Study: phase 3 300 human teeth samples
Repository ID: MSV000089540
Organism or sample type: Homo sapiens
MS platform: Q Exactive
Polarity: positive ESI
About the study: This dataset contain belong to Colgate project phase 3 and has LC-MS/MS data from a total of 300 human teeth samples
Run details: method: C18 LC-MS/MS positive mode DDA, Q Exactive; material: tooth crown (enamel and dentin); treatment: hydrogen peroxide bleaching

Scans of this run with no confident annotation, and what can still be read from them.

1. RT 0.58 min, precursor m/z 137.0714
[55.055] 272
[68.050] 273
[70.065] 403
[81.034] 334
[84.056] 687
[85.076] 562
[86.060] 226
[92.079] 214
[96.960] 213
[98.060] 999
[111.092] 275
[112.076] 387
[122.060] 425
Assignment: Best ion formula, uncertain: C7H9N2O+.

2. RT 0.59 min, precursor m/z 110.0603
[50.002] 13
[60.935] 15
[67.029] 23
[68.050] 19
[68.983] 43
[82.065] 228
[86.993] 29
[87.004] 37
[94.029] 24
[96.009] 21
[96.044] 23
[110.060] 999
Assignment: Ion C6H8NO+, likely [M+H]+ of C6H7NO; structure open.
Fragment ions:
- m/z 50.002 C3N+ (C3H8O lost)
- m/z 68.050 C4H6N+ (C2H2O lost)
- m/z 82.065 C5H8N+ (CO lost)
- m/z 94.029 C5H4NO+ (CH4 lost)
- m/z 96.044 C5H6NO+ (CH2 lost)
- m/z 110.060 C6H8NO+ precursor

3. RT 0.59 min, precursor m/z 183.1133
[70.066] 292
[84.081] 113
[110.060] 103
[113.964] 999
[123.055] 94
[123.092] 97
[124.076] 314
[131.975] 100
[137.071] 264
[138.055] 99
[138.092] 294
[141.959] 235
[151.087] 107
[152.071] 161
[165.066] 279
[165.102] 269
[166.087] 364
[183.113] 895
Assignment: Best ion formula, uncertain: C9H15N2O2+. This scan alone may not settle the call.
Fragment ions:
- m/z 70.066 C4H8N+
- m/z 84.081 C5H10N+ (C4H5NO2 lost)
- m/z 110.060 C6H8NO+ (C3H7NO lost)
- m/z 123.055 C6H7N2O+ (C3H8O lost)
- m/z 123.092 C7H11N2+ (C2H4O2 lost)
- m/z 124.076 C7H10NO+ (C2H5NO lost)
- m/z 137.071 C7H9N2O+ (C2H6O lost)
- m/z 138.055 C7H8NO2+ (C2H7N lost)
- m/z 138.092 C8H12NO+ (CH3NO lost)
- m/z 151.087 C8H11N2O+ (CH4O lost)
- m/z 152.071 C8H10NO2+ (CH5N lost)
- m/z 165.102 C9H13N2O+ (H2O lost)
- m/z 166.087 C9H12NO2+ (NH3 lost)
- m/z 183.113 C9H15N2O2+ precursor

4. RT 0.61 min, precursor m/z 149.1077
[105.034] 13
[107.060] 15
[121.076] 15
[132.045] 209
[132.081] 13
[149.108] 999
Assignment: Best ion formula, uncertain: C9H13N2+.

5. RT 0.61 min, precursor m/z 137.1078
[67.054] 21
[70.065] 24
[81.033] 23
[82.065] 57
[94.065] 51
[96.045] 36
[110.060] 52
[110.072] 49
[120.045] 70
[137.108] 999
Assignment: Best ion formula, uncertain: C8H13N2+.

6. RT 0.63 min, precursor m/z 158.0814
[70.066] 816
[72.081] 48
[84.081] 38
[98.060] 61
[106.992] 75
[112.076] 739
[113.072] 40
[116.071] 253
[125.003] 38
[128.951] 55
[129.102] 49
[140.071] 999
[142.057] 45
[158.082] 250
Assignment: Likely N-acetylproline, CC(=O)N1CCCC1C(=O)O (C7H11NO3, [M+H]+). Likely class: Carboxylic acids and derivatives.
Fragment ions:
- m/z 70.066 C4H8N+ pyrrolinium (proline/pyrrolidine immonium)
- m/z 72.081 C4H10N+ (C3H2O3 lost)
- m/z 98.060 C5H8NO+ (C2H4O2 lost)
- m/z 112.076 C6H10NO+ (CH2O2 lost)
- m/z 116.071 C5H10NO2+ (C2H2O lost)
- m/z 140.071 C7H10NO2+ (H2O lost)
- m/z 158.082 C7H12NO3+ precursor
Candidates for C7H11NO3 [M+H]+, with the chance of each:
- N-acetylproline, CC(=O)N1CCCC1C(=O)O 0.78
- something else 0.22

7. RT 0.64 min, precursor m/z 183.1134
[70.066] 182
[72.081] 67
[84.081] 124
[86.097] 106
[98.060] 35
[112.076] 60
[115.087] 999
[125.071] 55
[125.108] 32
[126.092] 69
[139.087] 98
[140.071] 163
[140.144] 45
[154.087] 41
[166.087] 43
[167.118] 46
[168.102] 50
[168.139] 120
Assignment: Ion C9H15N2O2+, likely [M+H]+ of C9H14N2O2; structure open.
Fragment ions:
- m/z 70.066 C4H8N+
- m/z 72.081 C4H10N+
- m/z 84.081 C5H10N+ (C4H5NO2 lost)
- m/z 86.097 C5H12N+ (C4H3NO2 lost)
- m/z 112.076 C6H10NO+ (C3H5NO lost)
- m/z 115.087 C5H11N2O+ (C4H4O lost)
- m/z 125.071 C6H9N2O+ (C3H6O lost)
- m/z 126.092 C7H12NO+ (C2H3NO lost)
- m/z 139.087 C7H11N2O+ (C2H4O lost)
- m/z 140.071 C7H10NO2+ (C2H5N lost)
- m/z 154.087 C8H12NO2+ (CH3N lost)
- m/z 166.087 C9H12NO2+ (NH3 lost)

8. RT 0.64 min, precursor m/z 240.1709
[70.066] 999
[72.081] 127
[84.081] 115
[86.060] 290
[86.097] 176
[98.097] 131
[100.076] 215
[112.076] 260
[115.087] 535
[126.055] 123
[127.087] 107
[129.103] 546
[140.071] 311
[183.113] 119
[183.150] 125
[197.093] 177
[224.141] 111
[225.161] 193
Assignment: Best ion formula, uncertain: C12H22N3O2+.
Fragment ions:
- m/z 70.066 C4H8N+
- m/z 72.081 C4H10N+
- m/z 84.081 C5H10N+
- m/z 86.060 C4H8NO+
- m/z 86.097 C5H12N+
- m/z 98.097 C6H12N+
- m/z 100.076 C5H10NO+
- m/z 112.076 C6H10NO+
- m/z 115.087 C5H11N2O+
- m/z 126.055 C6H8NO2+
- m/z 127.087 C6H11N2O+
- m/z 129.103 C6H13N2O+
- m/z 140.071 C7H10NO2+
- m/z 183.113 C9H15N2O2+ (C3H7N lost)
- m/z 183.150 C10H19N2O+ (C2H3NO lost)
- m/z 224.141 C11H18N3O2+ (CH4 lost)

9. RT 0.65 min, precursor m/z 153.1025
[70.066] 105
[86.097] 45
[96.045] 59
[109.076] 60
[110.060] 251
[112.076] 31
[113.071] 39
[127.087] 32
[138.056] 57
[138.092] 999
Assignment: Ion formula C8H13N2O+; adduct and structure open.

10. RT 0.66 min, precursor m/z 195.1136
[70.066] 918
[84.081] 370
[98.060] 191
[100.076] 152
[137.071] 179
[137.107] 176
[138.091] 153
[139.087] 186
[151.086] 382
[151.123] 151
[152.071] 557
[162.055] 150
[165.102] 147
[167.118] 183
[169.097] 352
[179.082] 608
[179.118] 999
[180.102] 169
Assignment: Best ion formula, uncertain: C10H15N2O2+. This scan alone may not settle the call.
Fragment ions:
- m/z 70.066 C4H8N+
- m/z 84.081 C5H10N+
- m/z 98.060 C5H8NO+ (C5H7NO lost)
- m/z 100.076 C5H10NO+ (C5H5NO lost)
- m/z 137.071 C7H9N2O+ (C3H6O lost)
- m/z 137.107 C8H13N2+ (C2H2O2 lost)
- m/z 138.091 C8H12NO+ (C2H3NO lost)
- m/z 139.087 C7H11N2O+ (C3H4O lost)
- m/z 151.086 C8H11N2O+ (C2H4O lost)
- m/z 151.123 C9H15N2+ (CO2 lost)
- m/z 152.071 C8H10NO2+ (C2H5N lost)
- m/z 167.118 C9H15N2O+ (CO lost)
- m/z 169.097 C8H13N2O2+ (C2H2 lost)
- m/z 179.082 C9H11N2O2+ (CH4 lost)
Candidates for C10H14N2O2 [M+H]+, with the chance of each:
- O=C1C2CCCN2C(=O)C2CCCN12 0.17
- something else 0.83

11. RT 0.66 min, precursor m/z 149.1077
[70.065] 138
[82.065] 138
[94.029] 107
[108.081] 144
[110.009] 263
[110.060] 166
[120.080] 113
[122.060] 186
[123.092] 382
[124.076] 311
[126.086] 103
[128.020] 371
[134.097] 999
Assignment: Ion formula C9H13N2+; adduct and structure open. This scan alone may not settle the call.

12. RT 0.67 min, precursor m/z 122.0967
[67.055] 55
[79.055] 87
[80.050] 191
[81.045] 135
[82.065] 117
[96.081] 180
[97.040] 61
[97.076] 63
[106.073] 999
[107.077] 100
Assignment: Ion C8H12N+, likely [M+H]+ of C8H11N; structure open. Much of the strong signal is not assigned to this ion.

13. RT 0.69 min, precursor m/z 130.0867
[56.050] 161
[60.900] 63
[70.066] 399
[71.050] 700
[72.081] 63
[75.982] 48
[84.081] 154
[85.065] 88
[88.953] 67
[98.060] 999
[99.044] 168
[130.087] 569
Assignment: Ion C6H12NO2+, likely [M+H]+ of C6H11NO2; structure open.
Fragment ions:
- m/z 56.050 C3H6N+ (C3H6O2 lost)
- m/z 70.066 C4H8N+ (C2H4O2 lost)
- m/z 71.050 C4H7O+ (C2H5NO lost)
- m/z 72.081 C4H10N+ (C2H2O2 lost)
- m/z 84.081 C5H10N+ (CH2O2 lost)
- m/z 85.065 C5H9O+ (CH3NO lost)
- m/z 98.060 C5H8NO+ (CH4O lost)
- m/z 99.044 C5H7O2+ (CH5N lost)
- m/z 130.087 C6H12NO2+ precursor

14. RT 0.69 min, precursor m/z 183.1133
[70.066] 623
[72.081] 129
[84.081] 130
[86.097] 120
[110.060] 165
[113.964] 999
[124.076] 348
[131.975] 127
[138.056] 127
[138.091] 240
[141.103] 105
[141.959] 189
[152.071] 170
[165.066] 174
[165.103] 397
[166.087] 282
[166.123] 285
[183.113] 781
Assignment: Best ion formula, uncertain: C9H15N2O2+. This scan alone may not settle the call.
Fragment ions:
- m/z 70.066 C4H8N+
- m/z 72.081 C4H10N+
- m/z 84.081 C5H10N+ (C4H5NO2 lost)
- m/z 86.097 C5H12N+ (C4H3NO2 lost)
- m/z 110.060 C6H8NO+ (C3H7NO lost)
- m/z 124.076 C7H10NO+ (C2H5NO lost)
- m/z 138.056 C7H8NO2+ (C2H7N lost)
- m/z 138.091 C8H12NO+ (CH3NO lost)
- m/z 141.103 C7H13N2O+ (C2H2O lost)
- m/z 152.071 C8H10NO2+ (CH5N lost)
- m/z 165.103 C9H13N2O+ (H2O lost)
- m/z 166.087 C9H12NO2+ (NH3 lost)
- m/z 183.113 C9H15N2O2+ precursor

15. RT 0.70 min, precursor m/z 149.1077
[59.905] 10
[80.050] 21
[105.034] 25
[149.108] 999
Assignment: Best ion formula, uncertain: C9H13N2+. This scan alone may not settle the call.

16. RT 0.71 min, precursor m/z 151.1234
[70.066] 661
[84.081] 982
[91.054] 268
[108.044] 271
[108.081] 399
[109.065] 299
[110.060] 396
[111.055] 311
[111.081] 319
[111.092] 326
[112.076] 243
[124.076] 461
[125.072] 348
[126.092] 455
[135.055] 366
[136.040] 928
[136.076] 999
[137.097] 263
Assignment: Best ion formula, uncertain: C9H15N2+. This scan alone may not settle the call. Much of the strong signal is not assigned to this ion.

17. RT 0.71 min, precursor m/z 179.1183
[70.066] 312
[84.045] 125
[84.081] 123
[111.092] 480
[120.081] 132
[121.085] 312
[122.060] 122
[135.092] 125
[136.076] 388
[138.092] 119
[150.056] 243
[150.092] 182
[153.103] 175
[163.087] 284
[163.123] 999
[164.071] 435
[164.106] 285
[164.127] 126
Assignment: Best ion formula, uncertain: C10H15N2O+. May be an in-source fragment.
Fragment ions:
- m/z 70.066 C4H8N+
- m/z 84.045 C4H6NO+ (C6H9N lost)
- m/z 84.081 C5H10N+ (C5H5NO lost)
- m/z 111.092 C6H11N2+ (C4H4O lost)
- m/z 120.081 C8H10N+ (C2H5NO lost)
- m/z 122.060 C7H8NO+ (C3H7N lost)
- m/z 135.092 C8H11N2+ (C2H4O lost)
- m/z 136.076 C8H10NO+ (C2H5N lost)
- m/z 138.092 C8H12NO+ (C2H3N lost)
- m/z 150.092 C9H12NO+ (CH3N lost)
- m/z 153.103 C8H13N2O+ (C2H2 lost)
- m/z 163.087 C9H11N2O+ (CH4 lost)

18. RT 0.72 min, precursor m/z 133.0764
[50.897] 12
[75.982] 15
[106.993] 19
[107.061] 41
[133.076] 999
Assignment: Best ion formula, uncertain: C8H9N2+.

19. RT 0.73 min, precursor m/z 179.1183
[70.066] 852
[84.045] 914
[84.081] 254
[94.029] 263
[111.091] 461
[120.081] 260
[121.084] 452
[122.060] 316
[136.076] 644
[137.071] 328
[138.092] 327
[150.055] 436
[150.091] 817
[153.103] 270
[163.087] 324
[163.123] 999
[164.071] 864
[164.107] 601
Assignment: Best ion formula, uncertain: C10H15N2O+. May be an in-source fragment.
Fragment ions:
- m/z 70.066 C4H8N+
- m/z 84.045 C4H6NO+ (C6H9N lost)
- m/z 84.081 C5H10N+ (C5H5NO lost)
- m/z 94.029 C5H4NO+ (C5H11N lost)
- m/z 111.091 C6H11N2+ (C4H4O lost)
- m/z 120.081 C8H10N+ (C2H5NO lost)
- m/z 122.060 C7H8NO+ (C3H7N lost)
- m/z 136.076 C8H10NO+ (C2H5N lost)
- m/z 137.071 C7H9N2O+ (C3H6 lost)
- m/z 138.092 C8H12NO+ (C2H3N lost)
- m/z 150.091 C9H12NO+ (CH3N lost)
- m/z 153.103 C8H13N2O+ (C2H2 lost)
- m/z 163.087 C9H11N2O+ (CH4 lost)

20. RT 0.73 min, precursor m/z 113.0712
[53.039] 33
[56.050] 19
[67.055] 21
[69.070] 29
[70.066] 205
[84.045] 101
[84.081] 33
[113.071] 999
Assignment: Ion C5H9N2O+, likely [M+H]+ of C5H8N2O; structure open.
Fragment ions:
- m/z 53.039 C4H5+ (CH4N2O lost)
- m/z 56.050 C3H6N+ (C2H3NO lost)
- m/z 70.066 C4H8N+ (HNCO lost)
- m/z 84.045 C4H6NO+ (CH3N lost)
- m/z 113.071 C5H9N2O+ precursor
Candidates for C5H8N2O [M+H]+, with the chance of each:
- 4-methyl-5,6-dihydro-1H-pyrimidin-2-one, CC1=NC(=O)NCC1 0.12
- something else 0.88

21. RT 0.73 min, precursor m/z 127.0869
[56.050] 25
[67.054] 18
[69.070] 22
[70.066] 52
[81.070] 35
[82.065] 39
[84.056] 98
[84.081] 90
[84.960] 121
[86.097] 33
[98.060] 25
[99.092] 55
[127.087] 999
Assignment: Ion formula C6H11N2O+; adduct and structure open. May be an in-source fragment.
Fragment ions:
- m/z 56.050 C3H6N+ (C3H5NO lost)
- m/z 67.054 C5H7+ (CH4N2O lost)
- m/z 69.070 C5H9+ (CH2N2O lost)
- m/z 70.066 C4H8N+ (C2H3NO lost)
- m/z 82.065 C5H8N+ (CH3NO lost)
- m/z 84.081 C5H10N+ (HNCO lost)
- m/z 98.060 C5H8NO+ (CH3N lost)
- m/z 99.092 C5H11N2+ (CO lost)
- m/z 127.087 C6H11N2O+ precursor

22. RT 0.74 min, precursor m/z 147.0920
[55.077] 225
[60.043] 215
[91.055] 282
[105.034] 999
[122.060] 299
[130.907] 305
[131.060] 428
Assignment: Best ion formula, uncertain: C9H11N2+. Much of the strong signal is not assigned to this ion.

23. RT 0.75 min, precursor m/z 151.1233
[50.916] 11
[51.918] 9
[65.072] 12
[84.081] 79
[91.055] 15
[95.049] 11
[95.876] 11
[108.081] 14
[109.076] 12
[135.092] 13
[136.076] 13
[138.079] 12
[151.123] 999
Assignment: Ion C9H15N2+, likely [M+H]+ of C9H14N2; structure open.
Fragment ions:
- m/z 84.081 C5H10N+ (C4H5N lost)
- m/z 91.055 C7H7+ (C2H8N2 lost)
- m/z 108.081 C7H10N+ (C2H5N lost)
- m/z 109.076 C6H9N2+ (C3H6 lost)
- m/z 135.092 C8H11N2+ (CH4 lost)
- m/z 151.123 C9H15N2+ precursor
Candidates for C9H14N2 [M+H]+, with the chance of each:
- C=NC=C(C)NC(=C)C(=C)C 0.37
- 3-methyl-N-pyrrol-1-ylbutan-2-imine, CC(=Nn1cccc1)C(C)C 0.07
- 1-(1-methylpyrrolidin-3-yl)pyrrole, CN1CCC(n2cccc2)C1 0.06
- something else 0.50

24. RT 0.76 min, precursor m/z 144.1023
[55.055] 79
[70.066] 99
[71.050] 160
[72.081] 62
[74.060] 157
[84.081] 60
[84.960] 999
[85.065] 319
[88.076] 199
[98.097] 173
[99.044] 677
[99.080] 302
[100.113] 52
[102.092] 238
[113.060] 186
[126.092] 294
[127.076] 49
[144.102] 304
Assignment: Ion formula C7H14NO2+; adduct and structure open.
Fragment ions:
- m/z 55.055 C4H7+ (C3H7NO2 lost)
- m/z 70.066 C4H8N+ (C3H6O2 lost)
- m/z 71.050 C4H7O+ (C3H7NO lost)
- m/z 72.081 C4H10N+ (C3H4O2 lost)
- m/z 74.060 C3H8NO+ (C4H6O lost)
- m/z 84.081 C5H10N+ (C2H4O2 lost)
- m/z 85.065 C5H9O+ (C2H5NO lost)
- m/z 88.076 C4H10NO+ (C3H4O lost)
- m/z 98.097 C6H12N+ (CH2O2 lost)
- m/z 99.044 C5H7O2+ (C2H7N lost)
- m/z 99.080 C6H11O+ (CH3NO lost)
- m/z 100.113 C6H14N+ (CO2 lost)
- m/z 102.092 C5H12NO+ (C2H2O lost)
- m/z 113.060 C6H9O2+ (CH5N lost)
- m/z 126.092 C7H12NO+ (H2O lost)
- m/z 127.076 C7H11O2+ (NH3 lost)
- m/z 144.102 C7H14NO2+ precursor

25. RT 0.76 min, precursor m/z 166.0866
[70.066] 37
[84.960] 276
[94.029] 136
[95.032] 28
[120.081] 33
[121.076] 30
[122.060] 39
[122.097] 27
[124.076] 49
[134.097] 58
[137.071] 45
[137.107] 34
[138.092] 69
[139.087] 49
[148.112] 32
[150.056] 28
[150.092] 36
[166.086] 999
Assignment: Ion formula C9H12NO2+; adduct and structure open.
